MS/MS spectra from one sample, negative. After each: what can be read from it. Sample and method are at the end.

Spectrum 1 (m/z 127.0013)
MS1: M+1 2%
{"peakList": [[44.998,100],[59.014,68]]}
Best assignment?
Probably not a sample metabolite as such: salt cluster ion, C3H4O4Na-. Elutes at 6.4 min. Collision energy 77.

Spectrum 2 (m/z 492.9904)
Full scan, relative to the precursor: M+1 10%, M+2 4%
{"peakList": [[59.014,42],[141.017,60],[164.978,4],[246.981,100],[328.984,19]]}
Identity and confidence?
Likely inorganic or metal-containing ion. Elutes at 6.5 min. Collision energy 77.

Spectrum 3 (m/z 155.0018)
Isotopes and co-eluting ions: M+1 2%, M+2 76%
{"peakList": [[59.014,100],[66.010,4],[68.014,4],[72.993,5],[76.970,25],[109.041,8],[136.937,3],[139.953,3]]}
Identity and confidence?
Tentative formulas, best first: C3H7O5S-, score 0.72. The first would be C3H8O5S as [M-H]-. Under C3H7O5S-: fragment formulas: 76.970 CHO2S-, 72.993 C2HO3-, 59.014 C2H3O2-. Elutes at 6.4 min. Collision energy 77.

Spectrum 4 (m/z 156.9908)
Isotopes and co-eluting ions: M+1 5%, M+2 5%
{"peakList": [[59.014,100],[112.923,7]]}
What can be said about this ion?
Neutral losses: H3PO4 to 59.014. Small ions: 59.014 C2H3O2-. Elutes at 6.4 min. Collision energy 77.

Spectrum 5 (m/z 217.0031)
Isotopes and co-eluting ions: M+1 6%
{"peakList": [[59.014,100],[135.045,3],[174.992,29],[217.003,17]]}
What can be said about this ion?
Neutral losses: C2H2O to 174.992. Small ions: 59.014 C2H3O2-. Elutes at 6.4 min. Collision energy 77.

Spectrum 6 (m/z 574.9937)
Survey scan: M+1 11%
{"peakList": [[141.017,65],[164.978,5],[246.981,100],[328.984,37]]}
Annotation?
Likely inorganic or metal-containing ion. Elutes at 6.5 min. Collision energy 77.

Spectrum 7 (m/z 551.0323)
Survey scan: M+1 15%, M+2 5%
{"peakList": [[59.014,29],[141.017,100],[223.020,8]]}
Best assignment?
Probably not a sample metabolite as such: salt cluster ion, C14H21O14Na6-. Elutes at 6.5 min. Collision energy 77.

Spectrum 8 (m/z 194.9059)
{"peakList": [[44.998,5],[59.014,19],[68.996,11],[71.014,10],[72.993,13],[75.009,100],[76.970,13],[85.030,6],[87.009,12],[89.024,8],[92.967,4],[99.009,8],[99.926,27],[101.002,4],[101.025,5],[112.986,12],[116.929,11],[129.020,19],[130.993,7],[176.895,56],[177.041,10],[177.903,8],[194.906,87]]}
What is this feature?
Likely inorganic or metal-containing ion. A better scan would help confirm this. The spectrum may be mixed. Elutes at 6.4 min. Collision energy 77.

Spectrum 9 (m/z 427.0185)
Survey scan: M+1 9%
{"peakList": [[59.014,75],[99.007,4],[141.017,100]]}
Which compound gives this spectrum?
Probably not a sample metabolite as such: salt cluster ion, C10H16O11Na5-. Elutes at 6.5 min. Collision energy 77.

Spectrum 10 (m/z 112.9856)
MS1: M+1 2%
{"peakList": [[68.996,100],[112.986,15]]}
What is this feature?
[M-H]- of C2HF3O2, probably Trifluoroacetic acid, O=C(O)C(F)(F)F. Elutes at 6.5 min. Collision energy 77.
Possible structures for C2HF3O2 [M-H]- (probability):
- 0.82 Trifluoroacetic acid, O=C(O)C(F)(F)F
- 0.18 other
Assigned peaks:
- 68.996: CF3- loss of CO2
- 112.986: C2F3O2- precursor

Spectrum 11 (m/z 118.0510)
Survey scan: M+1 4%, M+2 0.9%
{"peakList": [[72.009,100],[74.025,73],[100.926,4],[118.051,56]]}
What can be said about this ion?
[M-H]- of C4H9NO3, probably threonine, CC(O)C(N)C(=O)O. Elutes at 6.4 min. Collision energy 77.
Possible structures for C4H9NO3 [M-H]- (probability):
- 0.85 threonine, CC(O)C(N)C(=O)O
- 0.06 2,3-dihydroxybutanamide, CC(O)C(O)C(N)=O
- 0.09 other
Assigned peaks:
- 72.009: C2H2NO2- loss of C2H6O
- 74.025: C2H4NO2- glycinate
- 118.051: C4H8NO3- precursor

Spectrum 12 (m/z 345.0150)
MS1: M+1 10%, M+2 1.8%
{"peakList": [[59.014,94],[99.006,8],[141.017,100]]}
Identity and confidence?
Probably not a sample metabolite as such: salt cluster ion, C8H13O9Na4-. Elutes at 6.4 min. Collision energy 77.

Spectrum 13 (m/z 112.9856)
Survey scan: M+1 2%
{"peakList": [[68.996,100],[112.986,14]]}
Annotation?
[M-H]- of C2HF3O2, probably Trifluoroacetic acid, O=C(O)C(F)(F)F. Elutes at 6.4 min. Collision energy 77.
Possible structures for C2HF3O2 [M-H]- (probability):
- 0.82 Trifluoroacetic acid, O=C(O)C(F)(F)F
- 0.18 other
Assigned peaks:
- 68.996: CF3- loss of CO2
- 112.986: C2F3O2- precursor

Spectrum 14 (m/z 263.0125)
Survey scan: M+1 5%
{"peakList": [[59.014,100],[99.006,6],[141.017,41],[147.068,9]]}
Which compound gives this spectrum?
Probably not a sample metabolite as such: salt cluster ion, C6H10O7Na3-. Elutes at 6.4 min. Collision energy 77.

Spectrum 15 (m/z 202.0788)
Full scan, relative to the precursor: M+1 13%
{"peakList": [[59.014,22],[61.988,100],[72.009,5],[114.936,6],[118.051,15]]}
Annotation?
No confident match or formula. Elutes at 6.4 min. Collision energy 77.

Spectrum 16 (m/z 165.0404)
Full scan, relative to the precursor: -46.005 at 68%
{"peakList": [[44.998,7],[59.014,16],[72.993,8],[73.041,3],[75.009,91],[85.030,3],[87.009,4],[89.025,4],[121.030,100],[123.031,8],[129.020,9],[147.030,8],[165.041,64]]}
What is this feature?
Ion formula C5H9O6-; adduct and structure open. Elutes at 6.5 min. Collision energy 77.
Assigned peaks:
- 44.998: CHO2- loss of C4H8O4
- 59.014: C2H3O2- loss of C3H6O4
- 72.993: C2HO3- loss of C3H8O3
- 75.009: C2H3O3- loss of C3H6O3
- 87.009: C3H3O3- loss of C2H6O3
- 89.025: C3H5O3- loss of C2H4O3
- 129.020: C5H5O4- loss of 2 H2O
- 147.030: C5H7O5- loss of H2O
- 165.041: C5H9O6- precursor

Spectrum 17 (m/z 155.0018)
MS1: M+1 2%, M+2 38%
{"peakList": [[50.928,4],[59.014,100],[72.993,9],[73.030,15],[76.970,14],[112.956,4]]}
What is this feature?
Tentative formulas, best first: C3H7O5S-, score 0.85. The first would be C3H8O5S as [M-H]-. Under C3H7O5S-: peaks explained: 76.970 CHO2S-, 73.030 C3H5O2-, 72.993 C2HO3-, 59.014 C2H3O2-. Elutes at 6.5 min. Collision energy 77.

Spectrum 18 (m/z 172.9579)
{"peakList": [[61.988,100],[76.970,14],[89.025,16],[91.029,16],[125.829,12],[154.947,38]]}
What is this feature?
Likely inorganic or metal-containing ion. A better scan would help confirm this. Elutes at 6.4 min. Collision energy 77.

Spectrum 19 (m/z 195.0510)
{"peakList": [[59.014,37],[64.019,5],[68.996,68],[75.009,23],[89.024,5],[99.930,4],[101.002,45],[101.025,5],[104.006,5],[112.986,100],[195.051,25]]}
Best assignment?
Ion formula C6H11O7-; adduct and structure open. Some main peaks are unassigned, so the spectrum may be mixed. Elutes at 6.4 min. Collision energy 77.

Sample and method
Sample origin: Mus musculus
MS platform: Thermo orbitrap exploris 240
Preparation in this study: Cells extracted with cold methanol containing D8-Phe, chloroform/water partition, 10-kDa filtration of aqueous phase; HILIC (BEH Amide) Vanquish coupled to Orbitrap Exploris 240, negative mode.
Sample: material: differentiated brown adipocytes; genotype: control (empty vector); treatment: unlabeled BCAA; chromatography: HILIC; ACQUITY UPLC BEH Amide (100 × 2.1mm, 1.7um)
Data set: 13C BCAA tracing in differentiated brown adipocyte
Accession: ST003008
